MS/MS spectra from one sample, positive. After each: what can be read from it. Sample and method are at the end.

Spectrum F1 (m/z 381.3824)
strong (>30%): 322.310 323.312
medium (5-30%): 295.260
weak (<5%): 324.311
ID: Ion C24H49N2O+, likely [M]+ of C24H49N2O; structure open. Class: Fatty Acyls. (p = 0.88). Retention 486 s.
Peak formulas, by exact mass: m/z 322.310 C21H40NO+ (C3H9N lost)
Structure candidates for C24H49N2O [M]+, most likely first: trimethyl-[3-[[(Z)-octadec-9-enoyl]amino]propyl]azanium, CCCCCCCCC=CCCCCCCCC(=O)NCCC[N+](C)(C)C (28%) | other (72%)

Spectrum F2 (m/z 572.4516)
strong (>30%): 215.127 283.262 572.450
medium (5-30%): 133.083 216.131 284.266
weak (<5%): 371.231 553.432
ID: Ion formula probably C32H62NO7+. (p = 0.67). Retention 524 s.
Peak formulas, by exact mass: m/z 215.127 C11H19O4+ | m/z 283.262 C18H35O2+ | m/z 572.450 C32H62NO7+ precursor
Structure candidates for C32H62NO7 [M]+, most likely first: CCCCCCCCCCCCCCCC(=O)OCC[N+](C)(CCO)CCOC(=O)CCCCCCCC(=O)O (in silico) (14%) | other (86%)

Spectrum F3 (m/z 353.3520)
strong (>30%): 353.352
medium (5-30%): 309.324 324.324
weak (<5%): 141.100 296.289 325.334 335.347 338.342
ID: Ion C22H45N2O+, likely [M+H]+ of C22H44N2O; structure open. (p = 0.77). Retention 513 s.
Peak formulas, by exact mass: m/z 141.100 C7H13N2O+ | m/z 309.324 C20H41N2+ (C2H4O lost) | m/z 324.324 C21H42NO+ (CH3N lost) | m/z 353.352 C22H45N2O+ precursor
Structure candidates, most likely first: 2-(2-heptadecyl-4,5-dihydroimidazol-1-yl)ethanol, CCCCCCCCCCCCCCCCCC1=NCCN1CCO as [M+H]+ (43%) | CCCCCCCCCCCCCCCC1=NCC[N+]1(CC)CCO as [M]+ (4%) | other (53%)

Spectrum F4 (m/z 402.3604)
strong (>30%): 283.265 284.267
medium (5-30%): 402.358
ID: Ion formula probably C23H48NO4+. (p = 0.63). Retention 488 s.
Peak formulas, by exact mass: m/z 283.265 C18H35O2+ | m/z 402.358 C23H48NO4+ precursor
Structure candidates for C23H48NO4 [M]+, most likely first: 2-hexadecanoyloxyethyl-bis(2-hydroxyethyl)-methylazanium, CCCCCCCCCCCCCCCC(=O)OCC[N+](C)(CCO)CCO (47%) | other (53%)

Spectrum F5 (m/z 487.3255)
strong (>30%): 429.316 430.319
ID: [M+Na]+ of C24H48O8; probably 3,6,9,12,15,18-Hexaoxatriacontanoic acid, CCCCCCCCCCCCOCCOCCOCCOCCOCCOCC(=O)O or a near isomer. Class: Carboxylic acids and derivatives. (p = 0.75). Retention 525 s.
Peak formulas, by exact mass: m/z 429.316 C22H46NaO6+ (C2H2O2 lost)
Structure candidates for C24H48O8 [M+Na]+, most likely first: 3,6,9,12,15,18-Hexaoxatriacontanoic acid, CCCCCCCCCCCCOCCOCCOCCOCCOCCOCC(=O)O (75%) | other (25%)

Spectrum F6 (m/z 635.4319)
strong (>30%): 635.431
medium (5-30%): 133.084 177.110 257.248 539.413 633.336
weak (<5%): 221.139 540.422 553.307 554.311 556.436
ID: Ion formula probably C31H64NaO11+. This ion alone may not settle the call. (p = 0.72). Retention 492 s.
Peak formulas, by exact mass: m/z 133.084 C6H13O3+ | m/z 177.110 C8H17O4+ | m/z 221.139 C10H21O5+ | m/z 257.248 C16H33O2+ | m/z 539.413 C28H59O9+ (C3H5NaO2 lost) | m/z 635.431 C31H64NaO11+ precursor

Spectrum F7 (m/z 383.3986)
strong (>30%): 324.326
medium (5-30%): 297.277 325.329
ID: Tentatively trimethyl-[3-(octadecanoylamino)propyl]azanium, CCCCCCCCCCCCCCCCCC(=O)NCCC[N+](C)(C)C or a related isomer (C24H51N2O, [M]+). Class: Fatty Acyls. (p = 0.51). Retention 517 s.
Peak formulas, by exact mass: m/z 324.326 C21H42NO+ (C3H9N lost)
Structure candidates for C24H51N2O [M]+, most likely first: trimethyl-[3-(octadecanoylamino)propyl]azanium, CCCCCCCCCCCCCCCCCC(=O)NCCC[N+](C)(C)C (42%) | trimethyl-[2-[methyl(octadecanoyl)amino]ethyl]azanium, CCCCCCCCCCCCCCCCCC(=O)N(C)CC[N+](C)(C)C (4%) | other (54%)

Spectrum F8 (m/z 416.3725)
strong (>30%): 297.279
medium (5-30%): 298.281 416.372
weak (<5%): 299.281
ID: Ion formula probably C24H50NO4+. (p = 0.75). Retention 509 s.
Peak formulas, by exact mass: m/z 297.279 C19H37O2+ | m/z 416.372 C24H50NO4+ precursor
Structure candidates for C24H50NO4 [M]+, most likely first: CCCCCCCCCCCCCCCCC(=O)OCC[N+](C)(CCO)CCO (in silico) (11%) | other (89%)

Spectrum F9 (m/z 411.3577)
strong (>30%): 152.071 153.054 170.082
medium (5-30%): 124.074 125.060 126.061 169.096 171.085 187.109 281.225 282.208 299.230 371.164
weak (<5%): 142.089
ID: Ion formula probably C24H47N2O3+. This ion alone may not settle the call. (p = 0.61). Retention 477 s.
Peak formulas, by exact mass: m/z 124.074 C7H10NO+ | m/z 125.060 C7H9O2+ | m/z 152.071 C8H10NO2+ | m/z 153.054 C8H9O3+ | m/z 169.096 C8H13N2O2+ | m/z 170.082 C8H12NO3+ | m/z 187.109 C8H15N2O3+ | m/z 281.225 C16H29N2O2+ | m/z 282.208 C16H28NO3+ | m/z 299.230 C16H31N2O3+

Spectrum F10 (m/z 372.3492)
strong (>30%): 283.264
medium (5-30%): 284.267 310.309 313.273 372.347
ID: Tentatively 2-hexadecanoyloxyethyl-(2-hydroxyethyl)-dimethylazanium, CCCCCCCCCCCCCCCC(=O)OCC[N+](C)(C)CCO or a related isomer (C22H46NO3, [M]+). Class: Organonitrogen compounds. (p = 0.62). Retention 498 s.
Peak formulas, by exact mass: m/z 283.264 C18H35O2+ (C4H11NO lost) | m/z 310.309 C20H40NO+ (C2H6O2 lost) | m/z 313.273 C19H37O3+ (C3H9N lost) | m/z 372.347 C22H46NO3+ precursor
Structure candidates for C22H46NO3 [M]+, most likely first: 2-hexadecanoyloxyethyl-(2-hydroxyethyl)-dimethylazanium, CCCCCCCCCCCCCCCC(=O)OCC[N+](C)(C)CCO (62%) | other (38%)

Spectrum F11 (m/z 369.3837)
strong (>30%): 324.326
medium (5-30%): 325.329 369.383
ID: [M+H]+ of C23H48N2O; probably Stearamidopropyl dimethylamine, CCCCCCCCCCCCCCCCCC(=O)NCCCN(C)C or a near isomer. Class: Fatty Acyls. (p = 0.80). Retention 517 s.
Peak formulas, by exact mass: m/z 324.326 C21H42NO+ (C2H7N lost) | m/z 369.383 C23H49N2O+ precursor
Structure candidates for C23H48N2O [M+H]+, most likely first: Stearamidopropyl dimethylamine, CCCCCCCCCCCCCCCCCC(=O)NCCCN(C)C (80%) | other (20%)

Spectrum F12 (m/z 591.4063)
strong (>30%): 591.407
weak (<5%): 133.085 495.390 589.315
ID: Ion formula probably C31H59O10+. This ion alone may not settle the call. (p = 0.51). Retention 492 s.
Peak formulas, by exact mass: m/z 133.085 C6H13O3+ | m/z 495.390 C26H55O8+ (C5H4O2 lost) | m/z 591.407 C31H59O10+ precursor

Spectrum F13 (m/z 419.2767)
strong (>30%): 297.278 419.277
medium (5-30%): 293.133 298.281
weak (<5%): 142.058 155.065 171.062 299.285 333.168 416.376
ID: Ion formula probably C23H40NaO5+. This ion alone may not settle the call. (p = 0.74). Retention 512 s.
Peak formulas, by exact mass: m/z 171.062 C6H12NaO4+ | m/z 293.133 C14H22NaO5+ | m/z 297.278 C19H37O2+ | m/z 333.168 C17H26NaO5+ (C6H14 lost) | m/z 419.277 C23H40NaO5+ precursor

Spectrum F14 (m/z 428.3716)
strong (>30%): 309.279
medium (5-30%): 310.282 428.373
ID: Tentatively CCCCCCCCC=CCCCCCCCC(=O)OCC[N+](C)(CCO)CCO or a related isomer (C25H50NO4, [M]+). (p = 0.59). Retention 497 s.
Peak formulas, by exact mass: m/z 309.279 C20H37O2+ | m/z 428.373 C25H50NO4+ precursor
Structure candidates for C25H50NO4 [M]+, most likely first: CCCCCCCCC=CCCCCCCCC(=O)OCC[N+](C)(CCO)CCO (59%) | other (41%)

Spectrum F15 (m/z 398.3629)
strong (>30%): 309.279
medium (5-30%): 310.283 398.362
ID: Tentatively CCCCCCCCC=CCCCCCCCC(=O)OCC[N+](C)(C)CCO or a related isomer (C24H48NO3, [M]+). Class: Fatty Acyls. (p = 0.58). Retention 513 s.
Peak formulas, by exact mass: m/z 309.279 C20H37O2+ (C4H11NO lost) | m/z 398.362 C24H48NO3+ precursor
Structure candidates for C24H48NO3 [M]+, most likely first: CCCCCCCCC=CCCCCCCCC(=O)OCC[N+](C)(C)CCO (58%) | other (42%)

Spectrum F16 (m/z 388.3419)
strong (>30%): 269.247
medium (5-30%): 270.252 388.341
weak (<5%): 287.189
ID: Ion C22H46NO4+, likely [M]+ of C22H46NO4; structure open. (p = 0.76). Retention 463 s.
Peak formulas, by exact mass: m/z 269.247 C17H33O2+ | m/z 388.341 C22H46NO4+ precursor
Structure candidates for C22H46NO4 [M]+, most likely first: CCCCCCCCCCCCCCC(=O)OCC[N+](C)(CCO)CCO (in silico) (14%) | CCCCCCCCCCCCCC(=O)OCCC[N+](C)(C)CC(O)CO (in silico) (3%) | CCCCCCCCCCCCCC(=O)OCCC[N+](C)(CCO)CCO (in silico) (3%) | other (80%)

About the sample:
Source given for the study: Homo sapiens
Instrument: maXis
Preparation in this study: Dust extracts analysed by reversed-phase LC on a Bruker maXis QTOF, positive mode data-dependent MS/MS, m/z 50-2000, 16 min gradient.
Health: no asthma
Material: child mattress dust
Title: Mattress Dust
Repository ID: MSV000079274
